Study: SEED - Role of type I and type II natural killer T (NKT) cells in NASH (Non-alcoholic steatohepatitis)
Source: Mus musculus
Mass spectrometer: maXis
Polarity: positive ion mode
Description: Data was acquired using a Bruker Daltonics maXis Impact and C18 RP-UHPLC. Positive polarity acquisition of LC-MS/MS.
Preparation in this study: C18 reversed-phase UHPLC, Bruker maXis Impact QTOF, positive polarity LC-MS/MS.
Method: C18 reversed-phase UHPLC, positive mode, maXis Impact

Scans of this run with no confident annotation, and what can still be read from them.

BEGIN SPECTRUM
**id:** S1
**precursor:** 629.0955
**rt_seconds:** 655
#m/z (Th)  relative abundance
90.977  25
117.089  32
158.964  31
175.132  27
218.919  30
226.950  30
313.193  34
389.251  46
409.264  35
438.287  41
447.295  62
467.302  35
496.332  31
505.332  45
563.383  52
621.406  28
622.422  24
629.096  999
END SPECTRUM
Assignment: Likely inorganic or metal-containing ion. This scan alone may not settle the call.

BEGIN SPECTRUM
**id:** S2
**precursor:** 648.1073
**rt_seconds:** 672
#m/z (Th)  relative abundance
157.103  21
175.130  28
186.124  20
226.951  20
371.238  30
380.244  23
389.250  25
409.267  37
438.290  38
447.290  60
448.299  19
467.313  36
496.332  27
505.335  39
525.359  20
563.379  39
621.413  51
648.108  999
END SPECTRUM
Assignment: Likely inorganic or metal-containing ion. This scan alone may not settle the call.

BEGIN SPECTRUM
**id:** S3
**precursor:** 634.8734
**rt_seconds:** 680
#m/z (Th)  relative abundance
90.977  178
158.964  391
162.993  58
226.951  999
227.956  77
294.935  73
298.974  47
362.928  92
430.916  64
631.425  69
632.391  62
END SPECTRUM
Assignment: Likely inorganic or metal-containing ion.

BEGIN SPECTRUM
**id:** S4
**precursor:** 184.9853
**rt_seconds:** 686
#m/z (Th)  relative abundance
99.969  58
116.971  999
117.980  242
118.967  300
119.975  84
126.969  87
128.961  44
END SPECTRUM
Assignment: Likely inorganic or metal-containing ion.

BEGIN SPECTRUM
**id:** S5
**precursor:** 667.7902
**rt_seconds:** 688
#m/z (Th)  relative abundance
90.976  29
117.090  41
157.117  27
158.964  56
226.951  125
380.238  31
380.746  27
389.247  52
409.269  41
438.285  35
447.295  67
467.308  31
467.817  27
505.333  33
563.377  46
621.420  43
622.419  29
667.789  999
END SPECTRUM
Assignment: Likely inorganic or metal-containing ion. This scan alone may not settle the call.

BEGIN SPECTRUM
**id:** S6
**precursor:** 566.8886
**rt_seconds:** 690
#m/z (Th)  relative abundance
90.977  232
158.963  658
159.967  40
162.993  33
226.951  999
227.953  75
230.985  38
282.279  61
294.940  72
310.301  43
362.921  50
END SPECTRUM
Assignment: Likely inorganic or metal-containing ion.

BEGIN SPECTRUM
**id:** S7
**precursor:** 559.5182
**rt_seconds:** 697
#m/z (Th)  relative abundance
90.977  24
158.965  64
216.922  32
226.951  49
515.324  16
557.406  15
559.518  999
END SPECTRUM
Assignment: Composition C34H68N2NaO2+; not identified further. Another ion of the same compound would help confirm this.

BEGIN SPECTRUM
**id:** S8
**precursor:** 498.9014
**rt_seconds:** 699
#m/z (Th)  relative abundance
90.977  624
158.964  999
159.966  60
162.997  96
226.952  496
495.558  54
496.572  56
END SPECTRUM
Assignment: Reads as salt cluster ion (C7H3O10F6Na6+).

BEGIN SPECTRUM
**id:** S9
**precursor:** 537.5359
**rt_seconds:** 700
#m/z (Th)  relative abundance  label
90.977  26
162.997  37
281.297  143  C18H37N2+
282.279  999  C18H36NO+
283.282  187
299.305  198  C18H39N2O+
300.306  44
537.537  39  precursor
END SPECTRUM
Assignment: Tentatively N-[2-(hexadecanoylamino)ethyl]hexadecanamide, CCCCCCCCCCCCCCCC(=O)NCCNC(=O)CCCCCCCCCCCCCCC or a related isomer (C34H68N2O2, [M+H]+). Class: Fatty Acyls.
Possible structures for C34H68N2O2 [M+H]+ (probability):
- 0.68 N-[2-(hexadecanoylamino)ethyl]hexadecanamide, CCCCCCCCCCCCCCCC(=O)NCCNC(=O)CCCCCCCCCCCCCCC
- 0.32 other

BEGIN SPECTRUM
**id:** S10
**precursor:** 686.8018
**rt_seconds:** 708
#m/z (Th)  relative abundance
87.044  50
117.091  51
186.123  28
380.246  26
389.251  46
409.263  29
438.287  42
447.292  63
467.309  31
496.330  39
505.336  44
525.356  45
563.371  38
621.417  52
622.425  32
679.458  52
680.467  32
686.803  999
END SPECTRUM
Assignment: Likely inorganic or metal-containing ion. This scan alone may not settle the call.

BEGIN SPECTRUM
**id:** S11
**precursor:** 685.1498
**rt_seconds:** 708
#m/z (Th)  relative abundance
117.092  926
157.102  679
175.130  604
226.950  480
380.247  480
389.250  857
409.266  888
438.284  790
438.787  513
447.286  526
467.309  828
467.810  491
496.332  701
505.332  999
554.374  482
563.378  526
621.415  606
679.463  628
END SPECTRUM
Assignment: Low-mass fragments fit 157.102 C12H13+, 117.092 C6H13O2+. No formula scored well. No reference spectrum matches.

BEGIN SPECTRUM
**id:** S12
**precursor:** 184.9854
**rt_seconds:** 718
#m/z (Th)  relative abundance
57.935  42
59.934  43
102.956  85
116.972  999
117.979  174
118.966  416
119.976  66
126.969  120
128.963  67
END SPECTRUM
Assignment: Likely inorganic or metal-containing ion.

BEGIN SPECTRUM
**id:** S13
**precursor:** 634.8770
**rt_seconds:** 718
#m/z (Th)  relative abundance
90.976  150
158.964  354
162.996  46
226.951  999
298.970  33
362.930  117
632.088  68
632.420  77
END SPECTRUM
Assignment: Likely inorganic or metal-containing ion.

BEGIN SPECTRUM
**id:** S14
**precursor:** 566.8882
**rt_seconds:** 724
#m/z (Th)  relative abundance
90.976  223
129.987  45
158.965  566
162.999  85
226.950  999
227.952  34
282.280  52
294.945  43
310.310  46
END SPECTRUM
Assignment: Likely inorganic or metal-containing ion.

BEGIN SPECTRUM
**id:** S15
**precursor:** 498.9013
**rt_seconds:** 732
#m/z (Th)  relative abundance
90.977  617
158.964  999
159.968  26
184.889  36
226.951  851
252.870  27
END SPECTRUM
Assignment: Reads as salt cluster ion (C7H3O10F6Na6+).

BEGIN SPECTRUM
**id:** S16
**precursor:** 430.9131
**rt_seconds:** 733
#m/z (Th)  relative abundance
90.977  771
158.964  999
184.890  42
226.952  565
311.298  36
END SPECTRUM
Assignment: Likely inorganic or metal-containing ion.

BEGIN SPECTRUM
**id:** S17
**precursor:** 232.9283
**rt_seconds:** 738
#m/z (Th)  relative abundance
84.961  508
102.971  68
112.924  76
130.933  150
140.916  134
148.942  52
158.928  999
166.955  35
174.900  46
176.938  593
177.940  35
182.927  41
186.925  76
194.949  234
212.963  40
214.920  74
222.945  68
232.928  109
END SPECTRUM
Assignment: Likely inorganic or metal-containing ion.

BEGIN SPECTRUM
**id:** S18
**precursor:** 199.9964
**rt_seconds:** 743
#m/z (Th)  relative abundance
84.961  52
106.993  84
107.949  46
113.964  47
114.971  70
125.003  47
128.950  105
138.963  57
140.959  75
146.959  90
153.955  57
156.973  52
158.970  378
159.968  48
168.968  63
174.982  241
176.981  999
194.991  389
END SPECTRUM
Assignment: Likely inorganic or metal-containing ion.
